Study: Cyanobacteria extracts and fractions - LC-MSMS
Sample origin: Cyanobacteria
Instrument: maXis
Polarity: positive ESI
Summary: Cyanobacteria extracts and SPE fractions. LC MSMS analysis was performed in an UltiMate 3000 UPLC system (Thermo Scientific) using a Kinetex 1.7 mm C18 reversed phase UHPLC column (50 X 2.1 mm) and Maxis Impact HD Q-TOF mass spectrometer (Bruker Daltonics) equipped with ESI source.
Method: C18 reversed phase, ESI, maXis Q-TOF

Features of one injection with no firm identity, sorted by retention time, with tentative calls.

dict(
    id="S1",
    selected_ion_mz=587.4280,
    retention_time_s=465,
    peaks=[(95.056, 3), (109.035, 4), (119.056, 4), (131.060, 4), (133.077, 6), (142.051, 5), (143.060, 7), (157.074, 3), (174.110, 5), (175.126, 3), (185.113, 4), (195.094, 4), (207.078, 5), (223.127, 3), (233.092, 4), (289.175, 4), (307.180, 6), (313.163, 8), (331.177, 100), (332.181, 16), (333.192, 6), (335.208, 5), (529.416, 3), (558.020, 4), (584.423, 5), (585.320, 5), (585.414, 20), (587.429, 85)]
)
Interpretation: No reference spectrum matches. Formula candidates: C31H59N2O8+ (score 0.13, explains 78%).

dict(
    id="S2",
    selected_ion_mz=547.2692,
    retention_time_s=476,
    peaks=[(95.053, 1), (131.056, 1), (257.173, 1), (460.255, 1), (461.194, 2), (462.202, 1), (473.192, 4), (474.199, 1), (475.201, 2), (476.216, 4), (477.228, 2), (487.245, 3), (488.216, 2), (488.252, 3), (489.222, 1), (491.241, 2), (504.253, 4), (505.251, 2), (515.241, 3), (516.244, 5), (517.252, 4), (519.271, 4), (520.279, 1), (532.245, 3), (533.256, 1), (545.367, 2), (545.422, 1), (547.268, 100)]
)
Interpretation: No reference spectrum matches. No confident formula. Neutral losses: CO to 519.271, CH2O to 517.252, CH4O to 515.241, C2H4O2 to 487.245.

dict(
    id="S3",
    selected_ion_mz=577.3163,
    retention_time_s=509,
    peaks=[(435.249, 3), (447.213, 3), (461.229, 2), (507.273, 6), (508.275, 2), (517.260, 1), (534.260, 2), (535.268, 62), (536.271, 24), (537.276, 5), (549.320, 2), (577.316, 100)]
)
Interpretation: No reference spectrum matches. Formula candidates: C33H46NaO7+ (score 0.13, explains 92%). Neutral losses: C3H6 to 535.268.

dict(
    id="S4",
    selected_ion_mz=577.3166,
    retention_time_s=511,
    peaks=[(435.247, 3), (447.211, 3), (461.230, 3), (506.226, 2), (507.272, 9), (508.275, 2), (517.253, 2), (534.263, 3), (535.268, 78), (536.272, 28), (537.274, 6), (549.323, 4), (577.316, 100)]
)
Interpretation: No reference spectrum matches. Formula candidates: C33H46NaO7+ (score 0.08, explains 84%). Neutral losses: C3H6 to 535.268.

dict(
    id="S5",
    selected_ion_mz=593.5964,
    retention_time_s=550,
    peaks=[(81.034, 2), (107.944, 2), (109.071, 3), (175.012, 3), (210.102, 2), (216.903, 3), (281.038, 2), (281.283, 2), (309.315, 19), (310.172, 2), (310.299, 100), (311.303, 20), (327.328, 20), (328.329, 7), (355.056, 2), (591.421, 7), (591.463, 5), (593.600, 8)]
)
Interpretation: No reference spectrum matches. Formula candidates: C38H77N2O2+ (score 0.45, explains 66%).

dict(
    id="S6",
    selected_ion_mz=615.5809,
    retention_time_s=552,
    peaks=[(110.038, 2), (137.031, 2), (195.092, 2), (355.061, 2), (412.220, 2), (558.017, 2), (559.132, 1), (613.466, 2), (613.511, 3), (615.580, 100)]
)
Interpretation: Reads as inorganic or metal-containing ion. This scan alone may not settle the call.

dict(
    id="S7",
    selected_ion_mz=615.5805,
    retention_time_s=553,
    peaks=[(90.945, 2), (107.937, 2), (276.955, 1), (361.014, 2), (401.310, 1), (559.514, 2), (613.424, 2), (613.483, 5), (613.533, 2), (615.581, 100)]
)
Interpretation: Reads as inorganic or metal-containing ion. This scan alone may not settle the call.

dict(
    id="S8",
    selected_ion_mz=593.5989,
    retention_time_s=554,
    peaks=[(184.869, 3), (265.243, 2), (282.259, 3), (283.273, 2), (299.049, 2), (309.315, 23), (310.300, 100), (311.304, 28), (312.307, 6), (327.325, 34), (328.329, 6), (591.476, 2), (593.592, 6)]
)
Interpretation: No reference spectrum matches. Formula candidates: C38H77N2O2+ (score 0.74, explains 63%). The first would be C38H76N2O2 as [M+H]+. If C38H77N2O2+: peaks explained: 327.325 C21H43O2+, 309.315 C21H41O+.

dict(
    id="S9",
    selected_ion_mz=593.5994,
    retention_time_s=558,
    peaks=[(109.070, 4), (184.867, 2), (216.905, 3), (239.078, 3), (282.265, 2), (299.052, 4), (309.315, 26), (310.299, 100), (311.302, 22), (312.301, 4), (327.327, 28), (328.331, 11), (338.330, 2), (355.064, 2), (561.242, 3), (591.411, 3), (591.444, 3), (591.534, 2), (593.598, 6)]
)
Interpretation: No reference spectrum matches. Formula candidates: C38H77N2O2+ (score 0.77, explains 70%). The first would be C38H76N2O2 as [M+H]+. If C38H77N2O2+: peaks explained: 327.327 C21H43O2+, 309.315 C21H41O+.

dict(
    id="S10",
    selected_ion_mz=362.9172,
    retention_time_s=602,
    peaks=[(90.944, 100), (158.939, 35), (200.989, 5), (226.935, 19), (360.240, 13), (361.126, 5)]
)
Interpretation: Reads as inorganic or metal-containing ion.

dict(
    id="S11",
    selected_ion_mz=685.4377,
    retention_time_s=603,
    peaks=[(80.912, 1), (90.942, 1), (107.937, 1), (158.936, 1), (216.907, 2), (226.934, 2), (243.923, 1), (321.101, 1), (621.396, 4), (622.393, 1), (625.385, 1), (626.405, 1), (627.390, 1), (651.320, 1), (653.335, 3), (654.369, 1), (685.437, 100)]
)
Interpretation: Composition C42H63NaO4P+; not identified further. This ion alone may not settle the call.

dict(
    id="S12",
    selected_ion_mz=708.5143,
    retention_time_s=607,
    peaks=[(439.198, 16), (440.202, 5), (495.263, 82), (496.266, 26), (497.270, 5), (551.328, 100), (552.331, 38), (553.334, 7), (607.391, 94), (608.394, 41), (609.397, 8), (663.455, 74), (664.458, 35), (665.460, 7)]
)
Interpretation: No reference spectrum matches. Formula candidates: C37H75NO9P+ (score 0.10, explains 100%). Neutral losses: C2H7N to 663.455.

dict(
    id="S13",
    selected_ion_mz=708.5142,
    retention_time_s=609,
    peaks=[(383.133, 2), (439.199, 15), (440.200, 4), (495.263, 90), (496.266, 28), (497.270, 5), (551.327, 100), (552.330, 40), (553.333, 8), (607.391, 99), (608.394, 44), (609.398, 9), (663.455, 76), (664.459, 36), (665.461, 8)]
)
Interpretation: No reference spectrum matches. Formula candidates: C37H75NO9P+ (score 0.08, explains 99%). Neutral losses: C2H7N to 663.455.

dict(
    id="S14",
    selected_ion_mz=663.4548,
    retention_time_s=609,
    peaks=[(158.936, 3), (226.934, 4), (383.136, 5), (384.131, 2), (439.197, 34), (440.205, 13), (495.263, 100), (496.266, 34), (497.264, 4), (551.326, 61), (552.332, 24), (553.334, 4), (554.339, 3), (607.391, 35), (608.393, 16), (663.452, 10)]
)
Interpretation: Likely Tris(2,4-di-tert-butylphenyl)phosphate, CC(C)(C)c1ccc(OP(=O)(Oc2ccc(C(C)(C)C)cc2C(C)(C)C)Oc2ccc(C(C)(C)C)cc2C(C)(C)C)c(C(C)(C)C)c1 (C42H63O4P, [M+H]+). Class: Organic phosphoric acids and derivatives.
Annotated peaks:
  383.136 = C22H24O4P+
  495.263 = C30H40O4P+ (loss of C12H24)
  551.326 = C34H48O4P+ (loss of C8H16)
  607.391 = C38H56O4P+ (loss of C4H8)
  663.452 = precursor
Structure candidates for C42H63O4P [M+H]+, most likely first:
  Tris(2,4-di-tert-butylphenyl)phosphate, CC(C)(C)c1ccc(OP(=O)(Oc2ccc(C(C)(C)C)cc2C(C)(C)C)Oc2ccc(C(C)(C)C)cc2C(C)(C)C)c(C(C)(C)C)c1: 84%
  not listed: 16%

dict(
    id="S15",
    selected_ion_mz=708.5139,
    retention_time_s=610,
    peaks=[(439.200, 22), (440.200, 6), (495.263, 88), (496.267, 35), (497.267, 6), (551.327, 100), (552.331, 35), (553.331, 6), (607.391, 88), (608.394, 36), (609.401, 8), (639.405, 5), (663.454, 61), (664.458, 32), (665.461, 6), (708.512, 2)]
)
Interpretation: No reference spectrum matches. Formula candidates: C37H76NO7P2+ (score 0.11, explains 95%); C37H75NO9P+ (score 0.08, explains 90%). Neutral losses: C2H7N to 663.454.
